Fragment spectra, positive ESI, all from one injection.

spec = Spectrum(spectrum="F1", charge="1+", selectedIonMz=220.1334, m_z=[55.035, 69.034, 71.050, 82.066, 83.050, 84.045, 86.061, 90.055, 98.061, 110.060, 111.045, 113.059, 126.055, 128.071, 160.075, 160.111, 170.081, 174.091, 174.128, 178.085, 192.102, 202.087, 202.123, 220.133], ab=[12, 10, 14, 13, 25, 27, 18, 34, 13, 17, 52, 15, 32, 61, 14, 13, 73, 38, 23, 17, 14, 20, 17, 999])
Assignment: C13H18NO2+; most likely C13H17NO2 as [M+H]+. No structure assigned. (p = 0.75). tR 83 s.
Annotated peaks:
  69.034 C4H5O+
  71.050 C4H7O+
  82.066 C5H8N+
  83.050 C5H7O+
  84.045 C4H6NO+
  86.061 C4H8NO+
  90.055 C3H8NO2+
  98.061 C5H8NO+
  110.060 C6H8NO+
  111.045 C6H7O2+
  113.059 C6H9O2+
  126.055 C6H8NO2+ loss of C7H10
  128.071 C6H10NO2+ loss of C7H8
  174.091 C11H12NO+ loss of C2H6O
  174.128 C12H16N+ loss of CH2O2
  192.102 C11H14NO2+ loss of C2H4
  202.123 C13H16NO+ loss of H2O
  220.133 C13H18NO2+ precursor

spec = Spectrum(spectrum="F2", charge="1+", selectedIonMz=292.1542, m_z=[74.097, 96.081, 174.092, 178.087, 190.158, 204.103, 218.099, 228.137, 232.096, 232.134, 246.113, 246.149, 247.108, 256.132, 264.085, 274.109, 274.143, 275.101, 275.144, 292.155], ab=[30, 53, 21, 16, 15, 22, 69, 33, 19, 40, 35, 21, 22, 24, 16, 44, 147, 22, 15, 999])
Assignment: Ion formula C16H22NO4+; adduct and structure open. A better scan would help confirm this. tR 84 s.

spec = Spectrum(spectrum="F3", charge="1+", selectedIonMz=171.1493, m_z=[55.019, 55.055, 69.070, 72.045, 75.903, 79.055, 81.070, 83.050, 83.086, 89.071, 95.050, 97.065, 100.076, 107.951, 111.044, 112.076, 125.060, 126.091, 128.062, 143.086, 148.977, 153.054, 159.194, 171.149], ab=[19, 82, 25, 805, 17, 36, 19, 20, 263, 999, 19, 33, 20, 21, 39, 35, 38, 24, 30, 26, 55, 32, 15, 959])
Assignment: C9H19N2O+; most likely C9H18N2O as [M+H]+. No structure assigned. (p = 0.89). tR 87 s.
Possible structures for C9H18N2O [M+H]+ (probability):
  3-Cyclohexyl-1,1-dimethylurea, CN(C)C(=O)NC1CCCCC1: 0.14
  not listed: 0.86
Annotated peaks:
  55.055 C4H7+
  72.045 C3H6NO+ loss of C6H13N
  83.086 C6H11+ loss of C3H8N2O
  89.071 C3H9N2O+ loss of C6H10
  171.149 C9H19N2O+ precursor

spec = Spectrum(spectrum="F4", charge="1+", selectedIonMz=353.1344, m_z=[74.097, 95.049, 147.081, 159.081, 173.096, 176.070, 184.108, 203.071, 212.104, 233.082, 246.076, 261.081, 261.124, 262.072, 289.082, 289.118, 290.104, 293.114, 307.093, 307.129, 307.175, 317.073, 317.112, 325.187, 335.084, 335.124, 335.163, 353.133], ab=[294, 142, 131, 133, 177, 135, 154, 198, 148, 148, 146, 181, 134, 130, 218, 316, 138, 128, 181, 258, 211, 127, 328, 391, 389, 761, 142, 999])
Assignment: Best ion formula, uncertain: C16H21N2O7+. (p = 0.57). tR 87 s.
Annotated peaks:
  74.097 C4H12N+
  95.049 C6H7O+
  147.081 C10H11O+
  159.081 C11H11O+
  173.096 C12H13O+
  176.070 C10H10NO2+
  203.071 C12H11O3+
  233.082 C13H13O4+
  261.124 C14H17N2O3+ loss of C2H4O4
  262.072 C13H12NO5+ loss of C3H9NO2
  289.118 C15H17N2O4+ loss of CH2O2 + H2O
  293.114 C14H17N2O5+ loss of C2H4O2
  307.093 C14H15N2O6+ loss of C2H6O
  307.129 C15H19N2O5+ loss of CH2O2
  335.124 C16H19N2O6+ loss of H2O
  353.133 C16H21N2O7+ precursor

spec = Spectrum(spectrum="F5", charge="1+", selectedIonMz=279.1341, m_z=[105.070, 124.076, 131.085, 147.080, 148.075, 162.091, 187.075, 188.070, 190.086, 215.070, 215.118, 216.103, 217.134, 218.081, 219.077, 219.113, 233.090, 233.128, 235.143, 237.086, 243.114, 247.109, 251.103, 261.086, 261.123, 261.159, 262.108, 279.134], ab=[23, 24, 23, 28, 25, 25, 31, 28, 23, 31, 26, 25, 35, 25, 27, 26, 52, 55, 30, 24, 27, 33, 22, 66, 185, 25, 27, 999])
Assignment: Best ion formula, uncertain: C14H19N2O4+. (p = 0.76). tR 88 s.
Annotated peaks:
  105.070 C8H9+
  124.076 C7H10NO+
  147.080 C10H11O+
  148.075 C9H10NO+
  162.091 C10H12NO+
  215.070 C13H11O3+ loss of CH8N2O
  215.118 C13H15N2O+ loss of CH2O2 + H2O
  216.103 C13H14NO2+ loss of CH5NO2
  217.134 C13H17N2O+ loss of CH2O3
  218.081 C12H12NO3+ loss of C2H7NO
  219.077 C11H11N2O3+ loss of C3H8O
  219.113 C12H15N2O2+ loss of C2H4O2
  233.128 C13H17N2O2+ loss of CH2O2
  243.114 C14H15N2O2+ loss of 2 H2O
  247.109 C13H15N2O3+ loss of CH4O
  251.103 C12H15N2O4+ loss of C2H4
  262.108 C14H16NO4+ loss of NH3
  279.134 C14H19N2O4+ precursor

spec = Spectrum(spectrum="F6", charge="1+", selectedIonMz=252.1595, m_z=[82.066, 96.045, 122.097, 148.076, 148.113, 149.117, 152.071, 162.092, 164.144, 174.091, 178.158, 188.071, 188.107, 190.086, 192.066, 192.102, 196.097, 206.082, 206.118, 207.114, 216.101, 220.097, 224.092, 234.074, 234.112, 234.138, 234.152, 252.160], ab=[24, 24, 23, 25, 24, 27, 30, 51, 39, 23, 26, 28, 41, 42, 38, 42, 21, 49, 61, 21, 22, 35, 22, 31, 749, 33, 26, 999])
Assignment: Best ion formula, uncertain: C14H22NO3+. tR 88 s.

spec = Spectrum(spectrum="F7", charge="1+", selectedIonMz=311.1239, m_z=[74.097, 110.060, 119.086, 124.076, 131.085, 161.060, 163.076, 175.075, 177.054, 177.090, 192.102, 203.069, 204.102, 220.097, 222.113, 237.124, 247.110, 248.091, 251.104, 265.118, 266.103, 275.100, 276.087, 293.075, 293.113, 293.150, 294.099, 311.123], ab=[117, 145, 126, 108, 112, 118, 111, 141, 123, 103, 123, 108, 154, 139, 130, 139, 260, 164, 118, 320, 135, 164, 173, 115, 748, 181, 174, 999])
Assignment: Precursor loses NH3 to 294.099, H2O + NH3 to 276.087, CH3NO to 266.103, C2H2O3 to 237.124. By mass alone: 124.076 C7H10NO+, 119.086 C9H11+, 110.060 C6H8NO+, 74.097 C4H12N+. tR 89 s.

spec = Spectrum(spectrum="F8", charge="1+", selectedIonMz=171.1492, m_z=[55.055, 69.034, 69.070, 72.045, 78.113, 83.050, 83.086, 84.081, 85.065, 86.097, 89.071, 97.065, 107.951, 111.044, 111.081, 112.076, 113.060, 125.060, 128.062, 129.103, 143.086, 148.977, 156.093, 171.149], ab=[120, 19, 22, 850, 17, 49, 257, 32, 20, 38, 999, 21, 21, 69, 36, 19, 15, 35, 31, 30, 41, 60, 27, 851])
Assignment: C9H19N2O+; most likely C9H18N2O as [M+H]+. No structure assigned. (p = 0.89). tR 92 s.
Possible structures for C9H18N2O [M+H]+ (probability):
  3-Cyclohexyl-1,1-dimethylurea, CN(C)C(=O)NC1CCCCC1: 0.14
  not listed: 0.86
Annotated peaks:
  55.055 C4H7+
  72.045 C3H6NO+ loss of C6H13N
  83.050 C5H7O+ loss of C4H12N2
  83.086 C6H11+ loss of C3H8N2O
  89.071 C3H9N2O+ loss of C6H10
  171.149 C9H19N2O+ precursor

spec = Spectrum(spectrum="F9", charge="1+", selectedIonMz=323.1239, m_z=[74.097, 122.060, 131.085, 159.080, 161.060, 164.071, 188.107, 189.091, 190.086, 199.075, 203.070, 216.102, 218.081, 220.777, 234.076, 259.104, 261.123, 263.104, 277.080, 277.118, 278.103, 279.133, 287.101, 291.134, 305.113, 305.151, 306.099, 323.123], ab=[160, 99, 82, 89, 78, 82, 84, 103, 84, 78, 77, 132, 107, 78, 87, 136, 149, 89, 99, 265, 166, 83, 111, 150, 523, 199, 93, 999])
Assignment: Ion formula C15H19N2O6+; adduct and structure open. (p = 0.99). tR 93 s.
Annotated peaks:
  74.097 C4H12N+
  122.060 C7H8NO+
  131.085 C10H11+
  161.060 C10H9O2+
  164.071 C9H10NO2+
  188.107 C12H14NO+
  189.091 C12H13O2+
  190.086 C11H12NO2+
  216.102 C13H14NO2+
  218.081 C12H12NO3+
  234.076 C12H12NO4+ loss of C3H7NO2
  261.123 C14H17N2O3+ loss of CH2O3
  263.104 C13H15N2O4+ loss of C2H4O2
  278.103 C14H16NO5+ loss of CH3NO
  306.099 C15H16NO6+ loss of NH3
  323.123 C15H19N2O6+ precursor

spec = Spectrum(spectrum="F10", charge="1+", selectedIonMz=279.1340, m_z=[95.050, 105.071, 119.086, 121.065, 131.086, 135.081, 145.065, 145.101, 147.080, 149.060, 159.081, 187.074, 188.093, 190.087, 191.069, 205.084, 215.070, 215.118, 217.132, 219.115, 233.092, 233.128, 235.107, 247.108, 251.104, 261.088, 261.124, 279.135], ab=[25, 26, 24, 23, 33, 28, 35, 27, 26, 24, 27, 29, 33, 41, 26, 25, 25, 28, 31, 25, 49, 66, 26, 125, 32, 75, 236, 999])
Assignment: Best ion formula, uncertain: C14H19N2O4+. (p = 0.76). tR 93 s.
Annotated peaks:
  95.050 C6H7O+
  105.071 C8H9+
  119.086 C9H11+
  121.065 C8H9O+
  131.086 C10H11+
  135.081 C9H11O+
  145.065 C10H9O+
  145.101 C11H13+
  147.080 C10H11O+
  149.060 C9H9O2+
  159.081 C11H11O+
  188.093 C8H14NO4+ loss of C6H5N
  190.087 C11H12NO2+ loss of C3H7NO2
  215.118 C13H15N2O+ loss of CH2O2 + H2O
  247.108 C13H15N2O3+ loss of CH4O
  251.104 C12H15N2O4+ loss of C2H4
  261.124 C14H17N2O3+ loss of H2O
  279.135 C14H19N2O4+ precursor

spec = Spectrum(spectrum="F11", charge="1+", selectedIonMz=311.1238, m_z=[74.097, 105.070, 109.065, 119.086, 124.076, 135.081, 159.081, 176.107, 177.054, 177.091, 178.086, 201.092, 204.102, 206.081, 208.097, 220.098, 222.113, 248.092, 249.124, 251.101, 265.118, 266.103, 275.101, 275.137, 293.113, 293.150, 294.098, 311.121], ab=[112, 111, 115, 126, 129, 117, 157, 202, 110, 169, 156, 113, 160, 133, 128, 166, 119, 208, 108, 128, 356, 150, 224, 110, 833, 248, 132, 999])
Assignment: Precursor loses NH3 to 294.098, CH3NO to 266.103, CH2O2 to 265.118. By mass alone: 135.081 C9H11O+, 124.076 C7H10NO+, 119.086 C9H11+, 109.065 C7H9O+, 105.070 C8H9+, 74.097 C4H12N+. tR 94 s.

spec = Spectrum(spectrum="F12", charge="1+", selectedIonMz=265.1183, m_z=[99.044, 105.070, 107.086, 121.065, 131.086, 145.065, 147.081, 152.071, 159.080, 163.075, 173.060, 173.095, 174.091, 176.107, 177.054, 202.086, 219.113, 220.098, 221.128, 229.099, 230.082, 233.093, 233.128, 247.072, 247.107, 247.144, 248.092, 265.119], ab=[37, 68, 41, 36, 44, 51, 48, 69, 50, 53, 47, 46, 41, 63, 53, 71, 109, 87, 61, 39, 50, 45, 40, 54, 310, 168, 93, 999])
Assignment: Ion formula C13H17N2O4+; adduct and structure open. (p = 0.94). tR 95 s.
Annotated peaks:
  99.044 C5H7O2+
  105.070 C8H9+
  107.086 C8H11+
  121.065 C8H9O+
  131.086 C10H11+
  145.065 C10H9O+
  147.081 C10H11O+
  152.071 C8H10NO2+
  159.080 C11H11O+
  173.060 C11H9O2+ loss of C2H8N2O2
  174.091 C11H12NO+ loss of C2H5NO3
  176.107 C11H14NO+ loss of C2H3NO3
  177.054 C10H9O3+ loss of C3H8N2O
  219.113 C12H15N2O2+ loss of CH2O2
  220.098 C12H14NO3+ loss of CH3NO
  221.128 C12H17N2O2+ loss of CO2
  229.099 C13H13N2O2+ loss of 2 H2O
  230.082 C13H12NO3+ loss of H2O + NH3
  233.093 C12H13N2O3+ loss of CH4O
  248.092 C13H14NO4+ loss of NH3
  265.119 C13H17N2O4+ precursor

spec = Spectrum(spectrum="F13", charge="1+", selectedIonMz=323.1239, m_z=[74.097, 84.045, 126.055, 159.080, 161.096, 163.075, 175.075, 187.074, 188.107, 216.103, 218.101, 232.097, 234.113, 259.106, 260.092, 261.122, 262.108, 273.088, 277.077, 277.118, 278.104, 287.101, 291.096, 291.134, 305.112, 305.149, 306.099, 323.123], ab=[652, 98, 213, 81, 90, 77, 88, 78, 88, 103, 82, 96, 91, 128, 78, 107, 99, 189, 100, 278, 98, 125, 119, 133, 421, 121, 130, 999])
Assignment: Best ion formula, uncertain: C15H19N2O6+. (p = 0.55). tR 98 s.
Annotated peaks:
  74.097 C4H12N+
  84.045 C4H6NO+
  126.055 C6H8NO2+
  159.080 C11H11O+
  161.096 C11H13O+
  163.075 C10H11O2+
  175.075 C11H11O2+
  188.107 C12H14NO+
  216.103 C13H14NO2+
  232.097 C13H14NO3+ loss of C2H5NO3
  234.113 C13H16NO3+ loss of C2H3NO3
  259.106 C11H17NO6+•
  262.108 C14H16NO4+ loss of CH3NO2
  273.088 C14H13N2O4+ loss of CH6O2
  278.104 C14H16NO5+ loss of CH3NO
  306.099 C15H16NO6+ loss of NH3
  323.123 C15H19N2O6+ precursor

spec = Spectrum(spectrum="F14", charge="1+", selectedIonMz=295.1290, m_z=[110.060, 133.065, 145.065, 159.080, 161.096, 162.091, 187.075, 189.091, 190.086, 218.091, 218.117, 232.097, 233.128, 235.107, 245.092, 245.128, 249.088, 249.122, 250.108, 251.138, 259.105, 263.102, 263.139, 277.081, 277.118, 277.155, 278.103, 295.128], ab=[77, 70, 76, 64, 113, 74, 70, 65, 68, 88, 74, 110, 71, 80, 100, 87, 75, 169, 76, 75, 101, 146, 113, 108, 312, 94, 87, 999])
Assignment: C14H19N2O5+; most likely C14H18N2O5 as [M+H]+. No structure assigned. (p = 0.75). tR 98 s.
Possible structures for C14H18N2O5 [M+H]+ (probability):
  Aspartame, COC(=O)C(Cc1ccccc1)NC(=O)C(N)CC(=O)O: 0.06
  NC(=O)CCC(NC(Cc1ccccc1)C(=O)O)C(=O)O: 0.04
  not listed: 0.90
Annotated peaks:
  110.060 C6H8NO+
  133.065 C9H9O+
  145.065 C10H9O+
  159.080 C11H11O+
  161.096 C11H13O+
  162.091 C10H12NO+
  187.075 C12H11O2+
  189.091 C12H13O2+
  232.097 C13H14NO3+ loss of CH5NO2
  245.092 C13H13N2O3+ loss of CH6O2
  249.088 C12H13N2O4+ loss of C2H6O
  250.108 C13H16NO4+ loss of CH3NO
  278.103 C14H16NO5+ loss of NH3
  295.128 C14H19N2O5+ precursor

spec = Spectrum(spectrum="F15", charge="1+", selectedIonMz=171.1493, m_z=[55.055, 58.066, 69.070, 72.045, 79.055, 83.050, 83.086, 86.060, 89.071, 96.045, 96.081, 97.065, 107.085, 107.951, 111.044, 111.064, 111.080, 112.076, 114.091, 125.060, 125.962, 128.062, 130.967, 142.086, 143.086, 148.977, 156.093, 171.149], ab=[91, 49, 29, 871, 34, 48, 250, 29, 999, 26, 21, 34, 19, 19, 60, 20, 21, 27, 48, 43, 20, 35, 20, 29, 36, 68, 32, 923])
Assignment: C9H19N2O+; most likely C9H18N2O as [M+H]+. No structure assigned. (p = 0.88). tR 98 s.
Possible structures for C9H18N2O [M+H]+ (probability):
  3-Cyclohexyl-1,1-dimethylurea, CN(C)C(=O)NC1CCCCC1: 0.14
  not listed: 0.86
Annotated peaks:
  55.055 C4H7+
  58.066 C3H8N+
  72.045 C3H6NO+ loss of C6H13N
  83.050 C5H7O+ loss of C4H12N2
  83.086 C6H11+ loss of C3H8N2O
  89.071 C3H9N2O+ loss of C6H10
  114.091 C6H12NO+ loss of C3H7N
  171.149 C9H19N2O+ precursor

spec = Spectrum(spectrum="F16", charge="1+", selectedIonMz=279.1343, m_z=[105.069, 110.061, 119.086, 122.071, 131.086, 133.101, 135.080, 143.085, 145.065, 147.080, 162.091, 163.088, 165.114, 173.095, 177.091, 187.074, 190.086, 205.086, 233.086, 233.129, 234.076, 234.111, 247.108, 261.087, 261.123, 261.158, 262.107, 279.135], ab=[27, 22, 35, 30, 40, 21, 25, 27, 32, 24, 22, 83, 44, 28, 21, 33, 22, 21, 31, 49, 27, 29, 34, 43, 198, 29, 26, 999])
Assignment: Ion formula C14H19N2O4+; adduct and structure open. A better scan would help confirm this. (p = 0.93). tR 99 s.
Annotated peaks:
  105.069 C8H9+
  110.061 C6H8NO+
  119.086 C9H11+
  131.086 C10H11+
  133.101 C10H13+
  135.080 C9H11O+
  143.085 C11H11+
  145.065 C10H9O+
  147.080 C10H11O+
  162.091 C10H12NO+
  163.088 C9H11N2O+
  177.091 C11H13O2+
  190.086 C11H12NO2+ loss of C3H7NO2
  205.086 C12H13O3+ loss of C2H6N2O
  233.129 C13H17N2O2+ loss of CH2O2
  234.076 C12H12NO4+ loss of C2H7N
  247.108 C13H15N2O3+ loss of CH4O
  279.135 C14H19N2O4+ precursor

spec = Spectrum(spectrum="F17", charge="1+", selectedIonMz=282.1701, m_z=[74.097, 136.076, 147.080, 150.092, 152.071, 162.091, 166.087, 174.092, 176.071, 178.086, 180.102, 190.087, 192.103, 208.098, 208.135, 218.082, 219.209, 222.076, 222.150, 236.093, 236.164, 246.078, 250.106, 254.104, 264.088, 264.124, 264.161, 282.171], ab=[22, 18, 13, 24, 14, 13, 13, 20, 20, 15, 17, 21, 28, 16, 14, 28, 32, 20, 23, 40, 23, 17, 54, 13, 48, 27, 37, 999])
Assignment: Best ion formula, uncertain: C15H24NO4+. tR 99 s.

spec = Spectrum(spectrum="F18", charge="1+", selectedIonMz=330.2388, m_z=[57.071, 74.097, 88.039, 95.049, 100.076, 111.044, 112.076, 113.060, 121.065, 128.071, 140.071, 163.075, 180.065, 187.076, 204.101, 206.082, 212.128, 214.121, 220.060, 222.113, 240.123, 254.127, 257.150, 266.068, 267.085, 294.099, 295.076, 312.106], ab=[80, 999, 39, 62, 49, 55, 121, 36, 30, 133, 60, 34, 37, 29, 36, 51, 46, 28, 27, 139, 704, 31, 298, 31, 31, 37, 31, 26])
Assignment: Ion formula C16H32N3O4+; adduct and structure open. A better scan would help confirm this. (p = 0.92). tR 99 s.
Annotated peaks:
  57.071 C4H9+
  74.097 C4H12N+
  95.049 C6H7O+
  100.076 C5H10NO+
  111.044 C6H7O2+
  112.076 C6H10NO+
  128.071 C6H10NO2+
  140.071 C7H10NO2+
  257.150 C12H21N2O4+ loss of C4H11N

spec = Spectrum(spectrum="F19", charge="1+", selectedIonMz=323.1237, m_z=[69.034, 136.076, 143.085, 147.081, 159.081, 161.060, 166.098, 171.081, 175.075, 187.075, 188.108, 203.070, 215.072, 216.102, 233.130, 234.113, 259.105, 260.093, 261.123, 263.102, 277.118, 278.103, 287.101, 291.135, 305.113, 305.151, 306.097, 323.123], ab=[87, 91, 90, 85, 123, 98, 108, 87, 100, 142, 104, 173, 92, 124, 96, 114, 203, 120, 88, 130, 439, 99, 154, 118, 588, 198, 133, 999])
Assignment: Ion formula C15H19N2O6+; adduct and structure open. A better scan would help confirm this. (p = 0.92). tR 104 s.
Annotated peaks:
  69.034 C4H5O+
  136.076 C8H10NO+
  143.085 C11H11+
  147.081 C10H11O+
  159.081 C11H11O+
  161.060 C10H9O2+
  171.081 C12H11O+
  175.075 C11H11O2+
  187.075 C12H11O2+
  188.108 C12H14NO+
  203.070 C12H11O3+
  215.072 C13H11O3+
  216.102 C13H14NO2+
  233.130 C13H17N2O2+ loss of C2H2O4
  234.113 C13H16NO3+ loss of C2H3NO3
  260.093 C14H14NO4+ loss of CH5NO2
  278.103 C14H16NO5+ loss of CH3NO
  306.097 C15H16NO6+ loss of NH3
  323.123 C15H19N2O6+ precursor

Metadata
Source given for the study: environmental samples
Acquired on: Q Exactive HF
Preparation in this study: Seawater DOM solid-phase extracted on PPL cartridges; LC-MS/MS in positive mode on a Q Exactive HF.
Method: LC-MS/MS positive mode, Q Exactive HF
Extract: PPL solid-phase extraction
Material: seawater dissolved organic matter
Setting: incubation experiment E2
Data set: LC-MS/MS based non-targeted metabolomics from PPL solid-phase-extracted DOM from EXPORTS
